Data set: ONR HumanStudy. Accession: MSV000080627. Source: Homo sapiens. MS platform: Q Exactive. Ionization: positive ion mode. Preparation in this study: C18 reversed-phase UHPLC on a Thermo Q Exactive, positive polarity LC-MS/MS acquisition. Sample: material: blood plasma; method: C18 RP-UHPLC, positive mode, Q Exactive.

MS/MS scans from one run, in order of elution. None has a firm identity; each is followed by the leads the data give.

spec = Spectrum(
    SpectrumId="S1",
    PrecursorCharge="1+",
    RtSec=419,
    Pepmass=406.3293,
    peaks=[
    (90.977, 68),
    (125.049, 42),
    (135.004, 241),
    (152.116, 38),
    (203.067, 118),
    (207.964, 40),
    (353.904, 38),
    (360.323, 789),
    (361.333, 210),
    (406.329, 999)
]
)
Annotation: [M+H]+ of C25H43NO3; a weak lead is 2-(hexadecylamino)-3-(4-hydroxyphenyl)propanoic acid, CCCCCCCCCCCCCCCCNC(Cc1ccc(O)cc1)C(=O)O or something close to it. A better scan would help confirm this. Estimated probability 0.52.
Peaks: 360.323 C24H42NO+ (loss of CH2O2) | 406.329 C25H44NO3+ precursor
Chance of each structure for C25H43NO3 [M+H]+: 0.52 2-(hexadecylamino)-3-(4-hydroxyphenyl)propanoic acid, CCCCCCCCCCCCCCCCNC(Cc1ccc(O)cc1)C(=O)O | 0.03 2-amino-3-(4-hexadecoxyphenyl)propanoic acid, CCCCCCCCCCCCCCCCOc1ccc(CC(N)C(=O)O)cc1 | 0.45 something else

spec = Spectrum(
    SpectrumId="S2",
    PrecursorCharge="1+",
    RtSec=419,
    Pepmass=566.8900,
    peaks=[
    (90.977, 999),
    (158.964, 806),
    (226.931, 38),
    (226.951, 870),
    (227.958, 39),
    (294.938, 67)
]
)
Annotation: Likely inorganic or metal-containing ion. Estimated probability 0.80.

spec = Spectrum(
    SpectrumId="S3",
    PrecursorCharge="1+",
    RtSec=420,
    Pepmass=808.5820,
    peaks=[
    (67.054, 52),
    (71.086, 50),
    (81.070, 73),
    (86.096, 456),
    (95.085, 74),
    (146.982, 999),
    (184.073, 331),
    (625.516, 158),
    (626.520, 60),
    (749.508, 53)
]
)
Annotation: Ion formula probably C44H84NNaO8P+. Likely class: Glycerophospholipids. Estimated probability 0.77.
Peaks: 67.054 C5H7+ | 71.086 C5H11+ | 81.070 C6H9+ | 86.096 C5H12N+ | 95.085 C7H11+ | 146.982 C2H5NaO4P+ | 749.508 C41H75NaO8P+ (loss of C3H9N)

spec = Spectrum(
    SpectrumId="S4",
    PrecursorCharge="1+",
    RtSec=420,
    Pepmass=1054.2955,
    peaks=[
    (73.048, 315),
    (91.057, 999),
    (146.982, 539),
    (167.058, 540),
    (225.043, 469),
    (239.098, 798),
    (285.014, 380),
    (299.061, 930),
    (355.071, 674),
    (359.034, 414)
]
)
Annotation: Likely siloxane background ion. Estimated probability 0.95.

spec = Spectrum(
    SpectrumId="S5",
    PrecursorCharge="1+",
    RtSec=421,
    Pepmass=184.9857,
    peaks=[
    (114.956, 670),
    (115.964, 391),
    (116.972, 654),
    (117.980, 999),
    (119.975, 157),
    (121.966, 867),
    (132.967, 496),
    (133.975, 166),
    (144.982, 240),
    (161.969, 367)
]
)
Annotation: Likely inorganic or metal-containing ion. Estimated probability 0.80.

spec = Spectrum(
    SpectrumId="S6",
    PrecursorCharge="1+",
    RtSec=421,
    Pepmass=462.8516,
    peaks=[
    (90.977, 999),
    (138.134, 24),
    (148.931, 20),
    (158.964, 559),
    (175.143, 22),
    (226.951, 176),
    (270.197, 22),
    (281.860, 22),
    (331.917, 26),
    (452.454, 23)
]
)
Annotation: Reads as salt cluster ion (C4H8O10Cl2Na6K+). Estimated probability 0.87.

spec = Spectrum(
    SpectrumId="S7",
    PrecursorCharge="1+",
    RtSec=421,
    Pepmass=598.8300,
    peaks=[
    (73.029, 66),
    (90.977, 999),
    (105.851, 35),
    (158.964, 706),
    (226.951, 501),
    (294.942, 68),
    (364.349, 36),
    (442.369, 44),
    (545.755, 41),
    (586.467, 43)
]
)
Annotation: Likely inorganic or metal-containing ion. Estimated probability 0.80.

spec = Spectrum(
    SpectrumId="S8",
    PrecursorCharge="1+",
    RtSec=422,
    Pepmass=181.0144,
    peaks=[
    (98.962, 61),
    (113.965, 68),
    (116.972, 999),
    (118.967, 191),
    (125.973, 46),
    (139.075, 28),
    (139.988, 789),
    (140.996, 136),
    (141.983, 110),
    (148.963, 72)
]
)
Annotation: Likely inorganic or metal-containing ion. Estimated probability 0.80.

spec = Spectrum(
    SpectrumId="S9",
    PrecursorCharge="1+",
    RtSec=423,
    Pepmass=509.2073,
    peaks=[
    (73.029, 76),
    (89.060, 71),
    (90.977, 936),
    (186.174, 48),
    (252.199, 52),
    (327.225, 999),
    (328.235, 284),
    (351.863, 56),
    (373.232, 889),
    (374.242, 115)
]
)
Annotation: Fragments with one fitting formula: 89.060 C4H9O2+, 73.029 C3H5O2+.

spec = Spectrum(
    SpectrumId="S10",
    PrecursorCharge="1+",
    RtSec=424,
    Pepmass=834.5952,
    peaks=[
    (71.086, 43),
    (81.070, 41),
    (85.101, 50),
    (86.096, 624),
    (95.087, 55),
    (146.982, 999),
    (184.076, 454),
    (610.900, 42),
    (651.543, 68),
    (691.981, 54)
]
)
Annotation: Ion formula probably C46H86NNaO8P+. Likely class: Glycerophospholipids. Estimated probability 0.63.
Peaks: 71.086 C5H11+ | 81.070 C6H9+ | 85.101 C6H13+ | 86.096 C5H12N+ | 95.087 C7H11+ | 146.982 C2H5NaO4P+ | 184.076 C12H10NO+

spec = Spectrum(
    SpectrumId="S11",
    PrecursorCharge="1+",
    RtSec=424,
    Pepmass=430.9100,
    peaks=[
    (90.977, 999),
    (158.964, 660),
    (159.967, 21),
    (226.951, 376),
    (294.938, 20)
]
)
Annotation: Likely inorganic or metal-containing ion. Estimated probability 0.80.

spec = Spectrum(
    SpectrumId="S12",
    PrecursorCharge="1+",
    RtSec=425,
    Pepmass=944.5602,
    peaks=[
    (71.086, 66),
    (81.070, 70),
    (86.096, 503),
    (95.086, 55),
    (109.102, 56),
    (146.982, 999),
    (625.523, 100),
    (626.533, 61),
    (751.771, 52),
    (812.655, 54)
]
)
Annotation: Fragments with one fitting formula: 109.102 C8H13+, 95.086 C7H11+, 86.096 C5H12N+, 81.070 C6H9+, 71.086 C5H11+.

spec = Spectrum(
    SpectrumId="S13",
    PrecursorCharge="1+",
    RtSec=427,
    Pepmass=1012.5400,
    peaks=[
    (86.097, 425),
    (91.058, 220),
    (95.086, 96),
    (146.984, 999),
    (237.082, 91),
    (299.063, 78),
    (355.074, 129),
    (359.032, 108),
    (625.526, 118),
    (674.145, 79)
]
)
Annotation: Fragments with one fitting formula: 95.086 C7H11+, 86.097 C5H12N+.

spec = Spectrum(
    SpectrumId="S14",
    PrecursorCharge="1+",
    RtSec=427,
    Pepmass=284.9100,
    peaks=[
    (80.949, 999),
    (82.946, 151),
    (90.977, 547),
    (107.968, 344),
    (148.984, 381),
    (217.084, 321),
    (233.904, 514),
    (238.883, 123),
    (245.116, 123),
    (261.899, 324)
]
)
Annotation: Likely inorganic or metal-containing ion. A better scan would help confirm this. Estimated probability 0.77.

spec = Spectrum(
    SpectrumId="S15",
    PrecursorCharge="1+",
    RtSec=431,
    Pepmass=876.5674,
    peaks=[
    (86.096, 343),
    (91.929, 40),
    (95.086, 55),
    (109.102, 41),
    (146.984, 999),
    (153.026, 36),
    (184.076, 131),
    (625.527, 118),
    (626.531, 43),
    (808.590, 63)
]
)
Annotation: Fragments with one fitting formula: 95.086 C7H11+, 86.096 C5H12N+.

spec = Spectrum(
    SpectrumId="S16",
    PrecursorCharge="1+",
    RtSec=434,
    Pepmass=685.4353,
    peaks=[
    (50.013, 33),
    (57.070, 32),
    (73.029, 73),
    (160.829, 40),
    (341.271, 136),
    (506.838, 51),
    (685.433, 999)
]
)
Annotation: Composition C42H63NaO4P+; not identified further. This ion alone may not settle the call.

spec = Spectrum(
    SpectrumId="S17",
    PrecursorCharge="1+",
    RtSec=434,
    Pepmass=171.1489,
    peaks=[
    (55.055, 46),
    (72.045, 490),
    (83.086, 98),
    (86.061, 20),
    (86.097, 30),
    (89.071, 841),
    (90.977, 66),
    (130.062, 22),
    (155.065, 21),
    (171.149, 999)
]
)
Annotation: C9H19N2O+; most likely C9H18N2O as [M+H]+. No structure assigned. Estimated probability 0.89.
Peaks: 55.055 C4H7+ | 72.045 C3H6NO+ (loss of C6H13N) | 83.086 C6H11+ (loss of C3H8N2O) | 89.071 C3H9N2O+ (loss of C6H10) | 171.149 C9H19N2O+ precursor
Chance of each structure for C9H18N2O [M+H]+: 0.28 3-Cyclohexyl-1,1-dimethylurea, CN(C)C(=O)NC1CCCCC1 | 0.72 something else

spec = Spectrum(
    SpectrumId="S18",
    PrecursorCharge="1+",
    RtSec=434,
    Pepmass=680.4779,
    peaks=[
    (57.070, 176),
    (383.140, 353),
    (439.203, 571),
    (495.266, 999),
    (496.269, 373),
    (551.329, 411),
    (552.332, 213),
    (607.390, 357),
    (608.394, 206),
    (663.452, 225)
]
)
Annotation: Likely Tris(2,4-di-tert-butylphenyl)phosphate, CC(C)(C)c1ccc(OP(=O)(Oc2ccc(C(C)(C)C)cc2C(C)(C)C)Oc2ccc(C(C)(C)C)cc2C(C)(C)C)c(C(C)(C)C)c1 (C42H63O4P, [M+NH4]+). Estimated probability 0.78.
Peaks: 57.070 C4H9+ (*C(C)(C)C) | 383.140 C22H24O4P+ | 439.203 C26H32O4P+ | 495.266 C30H40O4P+ | 551.329 C34H48O4P+ | 607.390 C38H56O4P+ (loss of C4H11N) | 663.452 C42H64O4P+ (loss of NH3)
Chance of each structure for C42H63O4P [M+NH4]+: 0.78 Tris(2,4-di-tert-butylphenyl)phosphate, CC(C)(C)c1ccc(OP(=O)(Oc2ccc(C(C)(C)C)cc2C(C)(C)C)Oc2ccc(C(C)(C)C)cc2C(C)(C)C)c(C(C)(C)C)c1 | 0.22 something else

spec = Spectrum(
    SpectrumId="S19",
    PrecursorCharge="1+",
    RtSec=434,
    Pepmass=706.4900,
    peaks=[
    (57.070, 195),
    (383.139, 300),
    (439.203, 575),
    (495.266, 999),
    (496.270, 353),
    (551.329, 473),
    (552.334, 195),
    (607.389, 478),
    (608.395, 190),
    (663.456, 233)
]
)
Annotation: Fragments with one fitting formula: 57.070 C4H9+.

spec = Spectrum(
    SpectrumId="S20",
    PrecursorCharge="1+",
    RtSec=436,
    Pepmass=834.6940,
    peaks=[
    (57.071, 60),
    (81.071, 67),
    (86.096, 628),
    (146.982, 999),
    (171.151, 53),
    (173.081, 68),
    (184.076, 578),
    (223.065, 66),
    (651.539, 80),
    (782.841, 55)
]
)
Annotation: Fragments with one fitting formula: 86.096 C5H12N+, 81.071 C6H9+, 57.071 C4H9+.

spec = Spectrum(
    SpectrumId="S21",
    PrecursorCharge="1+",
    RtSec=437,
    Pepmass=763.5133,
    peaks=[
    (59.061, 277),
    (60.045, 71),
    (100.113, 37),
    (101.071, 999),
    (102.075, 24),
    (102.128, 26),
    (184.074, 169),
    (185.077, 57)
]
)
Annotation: Fragments with one fitting formula: 101.071 C4H9N2O+, 60.045 C2H6NO+, 59.061 C2H7N2+.

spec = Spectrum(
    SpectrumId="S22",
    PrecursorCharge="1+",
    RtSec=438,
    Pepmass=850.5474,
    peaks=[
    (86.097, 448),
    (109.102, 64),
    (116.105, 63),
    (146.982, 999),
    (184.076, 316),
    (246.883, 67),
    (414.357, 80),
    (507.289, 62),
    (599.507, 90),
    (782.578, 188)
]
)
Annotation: Fragments with one fitting formula: 109.102 C8H13+, 86.097 C5H12N+.

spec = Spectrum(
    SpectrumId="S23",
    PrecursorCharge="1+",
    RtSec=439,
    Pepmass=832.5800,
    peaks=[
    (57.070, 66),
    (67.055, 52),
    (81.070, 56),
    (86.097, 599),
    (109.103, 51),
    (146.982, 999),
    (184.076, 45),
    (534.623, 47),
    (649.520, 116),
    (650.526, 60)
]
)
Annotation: C46H84NNaO8P+; most likely C46H84NO8P as [M+Na]+. No structure assigned. Likely class: Glycerophospholipids. Estimated probability 0.82.
Peaks: 57.070 C4H9+ | 67.055 C5H7+ | 81.070 C6H9+ | 86.097 C5H12N+ | 146.982 C2H5NaO4P+ | 184.076 C12H10NO+

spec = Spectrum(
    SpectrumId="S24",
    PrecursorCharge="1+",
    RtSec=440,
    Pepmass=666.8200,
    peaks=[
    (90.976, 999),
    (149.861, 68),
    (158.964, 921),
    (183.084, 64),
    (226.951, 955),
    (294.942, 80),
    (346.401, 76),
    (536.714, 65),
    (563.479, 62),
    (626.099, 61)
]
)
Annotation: Likely inorganic or metal-containing ion. Estimated probability 0.80.

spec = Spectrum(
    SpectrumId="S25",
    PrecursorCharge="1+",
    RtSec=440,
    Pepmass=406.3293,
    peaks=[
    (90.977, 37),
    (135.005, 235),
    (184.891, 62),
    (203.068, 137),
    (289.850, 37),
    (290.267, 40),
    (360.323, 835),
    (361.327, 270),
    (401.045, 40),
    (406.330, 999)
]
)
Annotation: Ion formula probably C23H45NNaO3+. This ion alone may not settle the call. Estimated probability 0.74.
Peaks: 290.267 C16H36NO3+ | 360.323 C22H43NNaO+ (loss of CH2O2) | 406.330 C23H45NNaO3+ precursor

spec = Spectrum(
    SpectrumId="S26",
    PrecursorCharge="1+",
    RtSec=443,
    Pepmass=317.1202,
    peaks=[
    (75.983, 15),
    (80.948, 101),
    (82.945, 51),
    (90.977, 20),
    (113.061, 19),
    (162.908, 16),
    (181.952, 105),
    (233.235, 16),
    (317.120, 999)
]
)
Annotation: Composition C12H22NaO8+; not identified further. This ion alone may not settle the call.

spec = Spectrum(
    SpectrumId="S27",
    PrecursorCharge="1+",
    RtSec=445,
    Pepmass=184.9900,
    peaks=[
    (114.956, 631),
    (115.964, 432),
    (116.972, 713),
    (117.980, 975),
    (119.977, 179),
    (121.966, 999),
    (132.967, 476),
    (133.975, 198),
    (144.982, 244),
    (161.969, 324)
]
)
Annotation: Likely inorganic or metal-containing ion. Estimated probability 0.80.

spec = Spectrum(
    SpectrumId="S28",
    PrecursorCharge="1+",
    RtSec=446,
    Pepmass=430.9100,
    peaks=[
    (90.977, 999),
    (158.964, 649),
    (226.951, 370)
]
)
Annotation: Likely inorganic or metal-containing ion. Estimated probability 0.80.

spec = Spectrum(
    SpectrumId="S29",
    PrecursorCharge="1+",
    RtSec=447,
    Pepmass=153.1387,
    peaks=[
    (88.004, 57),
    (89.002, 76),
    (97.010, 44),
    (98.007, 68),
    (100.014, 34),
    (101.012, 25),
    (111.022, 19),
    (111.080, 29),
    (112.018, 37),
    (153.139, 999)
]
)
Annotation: Composition C9H17N2+; not identified further. This ion alone may not settle the call.

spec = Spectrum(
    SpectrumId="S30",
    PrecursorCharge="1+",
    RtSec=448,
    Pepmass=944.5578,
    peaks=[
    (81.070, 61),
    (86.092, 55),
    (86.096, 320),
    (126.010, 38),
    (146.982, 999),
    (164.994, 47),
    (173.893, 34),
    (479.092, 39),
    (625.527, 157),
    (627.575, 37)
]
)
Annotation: Fragments with one fitting formula: 86.096 C5H12N+, 81.070 C6H9+.
